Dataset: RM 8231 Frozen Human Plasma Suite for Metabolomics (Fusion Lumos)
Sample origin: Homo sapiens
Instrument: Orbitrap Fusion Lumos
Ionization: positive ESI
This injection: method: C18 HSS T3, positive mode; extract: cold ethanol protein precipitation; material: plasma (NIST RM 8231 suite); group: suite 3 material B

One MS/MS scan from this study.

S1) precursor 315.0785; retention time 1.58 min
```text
> pic 315.0784 intensité 1.000 C10H16N2NaO8+ (precursor)
> pic 257.0728 intensité 0.100 C8H14N2NaO6+ (loss of C2H2O2)
> pic 241.0177 intensité 0.039 C7H8NNaO7+•
> pic 239.0626 intensité 0.027 C8H12N2NaO5+ (loss of C2H4O3)
> pic 215.0389 intensité 0.028
> pic 182.0412 intensité 0.129 C6H9NNaO4+
> pic 177.0221 intensité 0.023
> pic 133.0325 intensité 0.022
> pic 132.0645 intensité 0.020 C5H10NO3+
> pic 131.0177 intensité 0.020
> pic 85.1004 intensité 0.021 C6H13+
> pic 72.0803 intensité 0.027 C4H10N+
> pic 71.0849 intensité 0.018 C5H11+
> pic 67.0537 intensité 0.019 C5H7+
> pic 57.0697 intensité 0.041 C4H9+
```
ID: [M+Na]+ of C10H16N2O8, probably EDTA, O=C(O)CN(CCN(CC(=O)O)CC(=O)O)CC(=O)O.
Structure candidates for C10H16N2O8 [M+Na]+, most likely first: 89% EDTA, O=C(O)CN(CCN(CC(=O)O)CC(=O)O)CC(=O)O; 3% O=CC(O)N(CCN(CC(=O)O)CC(=O)O)CC(=O)O; 8% something else
